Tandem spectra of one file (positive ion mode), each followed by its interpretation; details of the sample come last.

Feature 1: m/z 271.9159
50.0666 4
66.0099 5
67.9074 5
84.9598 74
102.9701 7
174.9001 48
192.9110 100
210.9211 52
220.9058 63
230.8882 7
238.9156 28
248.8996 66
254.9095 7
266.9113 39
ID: Reads as inorganic or metal-containing ion. Elutes at 1.4 min.

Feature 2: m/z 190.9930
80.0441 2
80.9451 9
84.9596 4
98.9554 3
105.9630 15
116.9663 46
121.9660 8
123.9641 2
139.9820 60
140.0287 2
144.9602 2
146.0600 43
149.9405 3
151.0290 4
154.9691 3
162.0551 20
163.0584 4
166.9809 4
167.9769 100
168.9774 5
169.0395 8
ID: Reads as inorganic or metal-containing ion. Elutes at 1.4 min.

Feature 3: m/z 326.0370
61.0282 3
70.0652 3
134.0470 24
149.0706 13 C8H9N2O+
232.0288 8 C9H6N5OS+ (C2H6O2S lost)
233.0362 52 C9H7N5OS+•
234.0427 6
246.0438 22 C10H8N5OS+ (CH4O2S lost)
247.1187 100
260.0234 18 C10H6N5O2S+ (CH6OS lost)
261.0314 38 C10H7N5O2S+•
263.9998 6 C9H6N5OS2+ (C2H6O2 lost)
279.0235 5
279.9959 12 C9H6N5O2S2+ (C2H6O lost)
280.0286 4
280.8242 4
295.0175 5
308.0256 67
326.0371 95 precursor
ID: The ion is C11H12N5O3S2+. A better scan would help confirm this. Elutes at 1.4 min.

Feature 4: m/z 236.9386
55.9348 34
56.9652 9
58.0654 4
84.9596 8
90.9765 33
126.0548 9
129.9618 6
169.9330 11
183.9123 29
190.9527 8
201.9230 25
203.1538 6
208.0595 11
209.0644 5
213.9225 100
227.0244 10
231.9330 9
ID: Reads as inorganic or metal-containing ion. Elutes at 1.4 min.

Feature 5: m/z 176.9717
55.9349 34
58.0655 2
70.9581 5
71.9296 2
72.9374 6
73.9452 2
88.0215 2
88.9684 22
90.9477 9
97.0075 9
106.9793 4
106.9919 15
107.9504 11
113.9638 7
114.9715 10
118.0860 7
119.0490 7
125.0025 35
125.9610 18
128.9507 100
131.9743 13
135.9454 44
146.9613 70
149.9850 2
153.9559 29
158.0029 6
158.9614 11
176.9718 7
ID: Reads as inorganic or metal-containing ion. Elutes at 1.4 min.

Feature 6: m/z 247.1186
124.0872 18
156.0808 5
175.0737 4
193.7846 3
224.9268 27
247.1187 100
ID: Low-mass fragments fit 156.0808 C11H10N+, 124.0872 C6H10N3+. Elutes at 1.4 min.

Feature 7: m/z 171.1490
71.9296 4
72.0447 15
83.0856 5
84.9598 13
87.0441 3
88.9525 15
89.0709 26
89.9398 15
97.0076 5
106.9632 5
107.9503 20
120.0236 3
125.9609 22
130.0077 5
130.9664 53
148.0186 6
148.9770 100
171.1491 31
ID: Tentative composition C9H19N2O+. Some main peaks are unassigned, so the spectrum may be mixed. Elutes at 1.4 min.

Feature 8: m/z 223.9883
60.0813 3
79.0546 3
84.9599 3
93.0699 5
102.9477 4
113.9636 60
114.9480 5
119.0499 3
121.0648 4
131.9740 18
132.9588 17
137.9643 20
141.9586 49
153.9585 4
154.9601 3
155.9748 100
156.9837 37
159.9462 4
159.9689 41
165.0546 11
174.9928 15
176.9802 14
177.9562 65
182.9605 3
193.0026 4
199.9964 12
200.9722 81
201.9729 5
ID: Reads as inorganic or metal-containing ion. Elutes at 1.5 min.

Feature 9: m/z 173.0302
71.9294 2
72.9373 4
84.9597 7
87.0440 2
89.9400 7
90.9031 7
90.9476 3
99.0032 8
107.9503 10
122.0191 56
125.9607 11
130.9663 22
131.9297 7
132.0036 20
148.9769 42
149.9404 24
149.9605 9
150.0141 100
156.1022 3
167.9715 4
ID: Reads as inorganic or metal-containing ion. Elutes at 1.5 min.

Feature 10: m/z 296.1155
84.9595 9
108.9953 10 C2H5O3S+
136.0063 32 C3H6NO3S+
152.0371 5 C4H10NO3S+
180.7825 6
182.0119 100 C4H8NO5S+
191.1184 6
214.9171 7
232.9282 58
244.8853 10
250.9389 34
254.9117 7
272.8810 8
ID: Ion C11H22NO6S+, likely [M+H]+ of C11H21NO6S; structure open. Likely class: Carboxylic acids and derivatives. A better scan would help confirm this. Elutes at 1.5 min.
Candidates for C11H21NO6S [M+H]+, with the chance of each: CCCCCC(=O)CC(NCCS(=O)(=O)O)C(=O)O (in silico), p=0.15; not listed, p=0.85

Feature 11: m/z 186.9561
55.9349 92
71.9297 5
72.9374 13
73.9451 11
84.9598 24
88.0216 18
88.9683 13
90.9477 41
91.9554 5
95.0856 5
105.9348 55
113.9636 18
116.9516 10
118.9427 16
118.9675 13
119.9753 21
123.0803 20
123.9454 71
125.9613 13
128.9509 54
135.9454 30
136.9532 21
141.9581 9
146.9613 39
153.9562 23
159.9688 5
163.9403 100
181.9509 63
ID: Reads as inorganic or metal-containing ion. Elutes at 1.5 min.

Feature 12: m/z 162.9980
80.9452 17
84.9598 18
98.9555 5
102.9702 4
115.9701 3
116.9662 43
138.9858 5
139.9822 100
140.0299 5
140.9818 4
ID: Reads as inorganic or metal-containing ion. Elutes at 1.5 min.

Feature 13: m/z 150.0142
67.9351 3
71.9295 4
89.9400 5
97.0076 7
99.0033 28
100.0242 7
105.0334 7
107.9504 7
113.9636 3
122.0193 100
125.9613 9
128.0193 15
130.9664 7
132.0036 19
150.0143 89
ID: Mass differences fit H2O to 132.0036, CO to 122.0193. Elutes at 1.6 min.

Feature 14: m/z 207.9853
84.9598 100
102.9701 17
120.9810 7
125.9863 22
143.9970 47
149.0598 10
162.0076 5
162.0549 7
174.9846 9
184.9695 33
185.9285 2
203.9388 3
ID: Reads as inorganic or metal-containing ion. Elutes at 1.6 min.

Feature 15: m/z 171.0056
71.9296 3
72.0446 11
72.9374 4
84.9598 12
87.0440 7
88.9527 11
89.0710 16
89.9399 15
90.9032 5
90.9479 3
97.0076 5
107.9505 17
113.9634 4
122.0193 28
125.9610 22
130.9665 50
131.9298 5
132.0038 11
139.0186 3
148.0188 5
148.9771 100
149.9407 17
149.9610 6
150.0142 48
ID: Reads as inorganic or metal-containing ion. Elutes at 1.6 min.

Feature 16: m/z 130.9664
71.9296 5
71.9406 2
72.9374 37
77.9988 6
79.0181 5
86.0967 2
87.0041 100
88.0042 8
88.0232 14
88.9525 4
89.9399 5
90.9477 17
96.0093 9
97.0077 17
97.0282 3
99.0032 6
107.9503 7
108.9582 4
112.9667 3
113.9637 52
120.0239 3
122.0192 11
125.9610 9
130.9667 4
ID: Likely iron adduct ion: FeC2H5NO2+. Elutes at 1.7 min.

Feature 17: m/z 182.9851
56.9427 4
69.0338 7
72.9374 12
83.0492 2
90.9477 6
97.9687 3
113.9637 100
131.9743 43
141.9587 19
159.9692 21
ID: Reads as inorganic or metal-containing ion. Elutes at 1.7 min.

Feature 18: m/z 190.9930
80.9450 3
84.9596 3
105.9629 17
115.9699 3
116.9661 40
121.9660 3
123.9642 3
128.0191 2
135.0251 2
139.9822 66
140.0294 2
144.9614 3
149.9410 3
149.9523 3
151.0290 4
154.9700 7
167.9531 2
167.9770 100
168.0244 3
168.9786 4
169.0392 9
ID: Reads as inorganic or metal-containing ion. Elutes at 1.7 min.

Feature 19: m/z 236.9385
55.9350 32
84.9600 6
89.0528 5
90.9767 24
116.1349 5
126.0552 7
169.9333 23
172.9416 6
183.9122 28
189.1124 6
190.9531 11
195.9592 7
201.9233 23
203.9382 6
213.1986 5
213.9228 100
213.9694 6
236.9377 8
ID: Reads as inorganic or metal-containing ion. Elutes at 1.7 min.

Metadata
Organism: Mus musculus
Acquired on: Q Exactive
Preparation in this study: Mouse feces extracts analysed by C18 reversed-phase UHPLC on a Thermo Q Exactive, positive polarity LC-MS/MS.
Medium: high-fat diet
Genotype: Fpr1 knockout
Material: feces
Title: SEED - Fpr1
